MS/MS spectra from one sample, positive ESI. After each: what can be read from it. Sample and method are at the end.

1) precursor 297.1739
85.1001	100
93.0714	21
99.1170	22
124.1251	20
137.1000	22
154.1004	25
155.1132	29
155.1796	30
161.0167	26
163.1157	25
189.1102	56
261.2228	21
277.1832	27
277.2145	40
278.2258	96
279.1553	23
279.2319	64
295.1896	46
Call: Fragments with one fitting formula: 155.1796 C11H23+, 99.1170 C7H15+, 85.1001 C6H13+. tR 5.2 min.

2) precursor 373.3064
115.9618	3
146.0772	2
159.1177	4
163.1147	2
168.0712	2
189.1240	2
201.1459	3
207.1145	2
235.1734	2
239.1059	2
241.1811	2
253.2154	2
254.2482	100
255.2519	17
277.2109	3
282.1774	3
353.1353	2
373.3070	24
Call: Tentatively CCCCCCCCCCCCCC(=O)NCCN(CCO)CC(=O)O or a related isomer (C20H40N2O4, [M+H]+). This scan alone may not settle the call. (p = 0.56). tR 5.2 min.
Peak assignments: 373.3070 precursor | 254.2482 C16H32NO+
Structure candidates for C20H40N2O4 [M+H]+, most likely first: 0.56 CCCCCCCCCCCCCC(=O)NCCN(CCO)CC(=O)O | 0.44 other

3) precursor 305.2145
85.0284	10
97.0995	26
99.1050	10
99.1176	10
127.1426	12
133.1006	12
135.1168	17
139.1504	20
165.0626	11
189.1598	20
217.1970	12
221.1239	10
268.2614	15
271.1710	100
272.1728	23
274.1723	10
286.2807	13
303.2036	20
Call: Best ion formula, uncertain: C16H33O3S+. This scan alone may not settle the call. tR 5.2 min.

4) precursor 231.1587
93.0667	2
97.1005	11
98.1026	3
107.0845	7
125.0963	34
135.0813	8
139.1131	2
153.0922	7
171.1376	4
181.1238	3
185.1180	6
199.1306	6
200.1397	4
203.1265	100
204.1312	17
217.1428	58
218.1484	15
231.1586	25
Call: Tentatively 9-O-ethyl 1-O-methyl nonanedioate, CCOC(=O)CCCCCCCC(=O)OC (C12H22O4, [M+H]+). (p = 0.64). tR 5.3 min.
Peak assignments: 231.1586 precursor | 217.1428 C11H21O4+ (loss of CH2) | 203.1265 C10H19O4+ (loss of C2H4) | 185.1180 C10H17O3+ (loss of C2H6O) | 135.0813 C9H11O+ (loss of C3H12O3) | 125.0963 C8H13O+ | 107.0845 C8H11+ | 97.1005 C7H13+
Structure candidates for C12H22O4 [M+H]+, most likely first: 0.64 9-O-ethyl 1-O-methyl nonanedioate, CCOC(=O)CCCCCCCC(=O)OC | 0.36 other

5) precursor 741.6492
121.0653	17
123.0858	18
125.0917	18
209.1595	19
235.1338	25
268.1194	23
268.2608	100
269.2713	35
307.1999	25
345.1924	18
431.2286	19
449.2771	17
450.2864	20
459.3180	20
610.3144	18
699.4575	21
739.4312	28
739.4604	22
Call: Best ion formula, uncertain: C42H85N4O6+. This scan alone may not settle the call. tR 5.3 min.

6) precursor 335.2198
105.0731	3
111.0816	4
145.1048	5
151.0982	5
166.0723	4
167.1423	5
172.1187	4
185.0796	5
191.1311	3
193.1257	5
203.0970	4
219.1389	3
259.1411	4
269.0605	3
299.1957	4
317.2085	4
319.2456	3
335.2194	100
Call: Best ion formula, uncertain: C20H31O4+. This scan alone may not settle the call. tR 5.3 min.

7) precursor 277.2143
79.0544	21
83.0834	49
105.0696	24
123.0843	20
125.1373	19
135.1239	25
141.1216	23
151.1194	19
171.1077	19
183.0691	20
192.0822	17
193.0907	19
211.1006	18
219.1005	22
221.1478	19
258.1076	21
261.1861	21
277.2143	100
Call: Composition C18H29O2+; not identified further. This scan alone may not settle the call. Much of the strong signal is not assigned to this ion. tR 5.3 min.

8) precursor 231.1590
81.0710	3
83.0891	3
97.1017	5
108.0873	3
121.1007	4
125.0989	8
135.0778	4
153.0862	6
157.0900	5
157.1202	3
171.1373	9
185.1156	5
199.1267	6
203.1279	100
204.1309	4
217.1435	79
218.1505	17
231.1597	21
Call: Tentatively 9-O-ethyl 1-O-methyl nonanedioate, CCOC(=O)CCCCCCCC(=O)OC (C12H22O4, [M+H]+). (p = 0.63). tR 5.3 min.
Peak assignments: 231.1597 precursor | 217.1435 C11H21O4+ (loss of CH2) | 203.1279 C10H19O4+ (loss of C2H4) | 185.1156 C10H17O3+ (loss of C2H6O) | 171.1373 C10H19O2+ (loss of C2H4O2) | 121.1007 C9H13+ | 97.1017 C7H13+
Structure candidates for C12H22O4 [M+H]+, most likely first: 0.63 9-O-ethyl 1-O-methyl nonanedioate, CCOC(=O)CCCCCCCC(=O)OC | 0.37 other

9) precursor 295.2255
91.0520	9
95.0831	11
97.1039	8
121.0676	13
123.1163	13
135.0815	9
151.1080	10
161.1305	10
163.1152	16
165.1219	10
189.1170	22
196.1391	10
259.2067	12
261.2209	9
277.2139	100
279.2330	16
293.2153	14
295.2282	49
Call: Composition C18H31O3+; not identified further. Likely class: Fatty Acyls. (p = 1.00). tR 5.3 min.
Peak assignments: 295.2282 precursor | 277.2139 C18H29O2+ (loss of H2O) | 259.2067 C18H27O+ (loss of 2 H2O) | 135.0815 C9H11O+ | 123.1163 C9H15+

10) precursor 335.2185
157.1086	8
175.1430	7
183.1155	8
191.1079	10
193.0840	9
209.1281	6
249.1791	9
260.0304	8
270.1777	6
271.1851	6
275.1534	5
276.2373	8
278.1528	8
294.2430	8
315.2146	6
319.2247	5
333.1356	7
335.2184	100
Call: Best ion formula, uncertain: C20H31O4+. This scan alone may not settle the call. tR 5.3 min.

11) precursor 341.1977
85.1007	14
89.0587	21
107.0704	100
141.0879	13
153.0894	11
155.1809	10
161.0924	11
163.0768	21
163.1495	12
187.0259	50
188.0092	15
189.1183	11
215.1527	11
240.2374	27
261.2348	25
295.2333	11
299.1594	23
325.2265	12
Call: Composition C15H33O6S+; not identified further. This scan alone may not settle the call. tR 5.3 min.

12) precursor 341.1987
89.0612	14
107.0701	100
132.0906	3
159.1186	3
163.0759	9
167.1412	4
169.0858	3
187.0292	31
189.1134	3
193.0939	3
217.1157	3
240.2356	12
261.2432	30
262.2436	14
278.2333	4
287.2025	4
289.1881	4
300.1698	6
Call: Tentatively 2-(2-undecoxyethoxy)ethyl hydrogen sulfate, CCCCCCCCCCCOCCOCCOS(=O)(=O)O or a related isomer (C15H32O6S, [M+H]+). This scan alone may not settle the call. (p = 0.57). tR 5.3 min.
Peak assignments: 261.2432 C15H33O3+ (loss of SO3) | 163.0759 C10H11O2+ | 107.0701 C4H11O3+
Structure candidates for C15H32O6S [M+H]+, most likely first: 0.57 2-(2-undecoxyethoxy)ethyl hydrogen sulfate, CCCCCCCCCCCOCCOCCOS(=O)(=O)O | 0.43 other

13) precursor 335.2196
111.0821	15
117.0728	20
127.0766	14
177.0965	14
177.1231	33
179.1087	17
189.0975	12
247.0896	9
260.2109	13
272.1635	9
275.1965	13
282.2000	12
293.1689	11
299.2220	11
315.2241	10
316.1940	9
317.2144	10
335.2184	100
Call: Best ion formula, uncertain: C20H31O4+. This scan alone may not settle the call. tR 5.4 min.

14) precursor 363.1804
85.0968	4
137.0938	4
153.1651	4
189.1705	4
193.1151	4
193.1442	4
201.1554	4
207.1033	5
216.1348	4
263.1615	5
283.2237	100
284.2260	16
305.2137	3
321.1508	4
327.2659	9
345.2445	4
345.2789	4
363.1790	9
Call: C15H32NaO6S+; most likely C15H32O6S as [M+Na]+. No structure assigned. This scan alone may not settle the call. (p = 0.79). tR 5.4 min.
Peak assignments: 363.1790 precursor | 283.2237 C15H32NaO3+ (loss of SO3) | 207.1033 C9H19O3S+ | 193.1442 C9H21O4+
Structure candidates for C15H32O6S [M+Na]+, most likely first: 0.18 2-(2-undecoxyethoxy)ethyl hydrogen sulfate, CCCCCCCCCCCOCCOCCOS(=O)(=O)O | 0.09 (3-dodecoxy-2-hydroxypropyl) hydrogen sulfate, CCCCCCCCCCCCOCC(O)COS(=O)(=O)O | 0.03 (2-dodecoxy-3-hydroxypropyl) hydrogen sulfate, CCCCCCCCCCCCOC(CO)COS(=O)(=O)O | 0.70 other

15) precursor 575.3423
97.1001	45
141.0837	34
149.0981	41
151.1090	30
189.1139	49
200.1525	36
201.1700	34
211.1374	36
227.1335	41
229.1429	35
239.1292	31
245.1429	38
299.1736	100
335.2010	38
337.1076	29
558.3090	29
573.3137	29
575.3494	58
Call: Fragments with one fitting formula: 97.1001 C7H13+. tR 5.4 min.

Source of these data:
Source: Homo sapiens
Acquired on: maXis
Preparation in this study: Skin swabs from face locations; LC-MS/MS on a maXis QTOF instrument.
Material: facial skin swab
Treatment: Colgate facial cleanser
Time: day 1, 4 hours after first use
Data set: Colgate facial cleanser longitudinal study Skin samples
Tags: Facial cleanser, skin, temporal
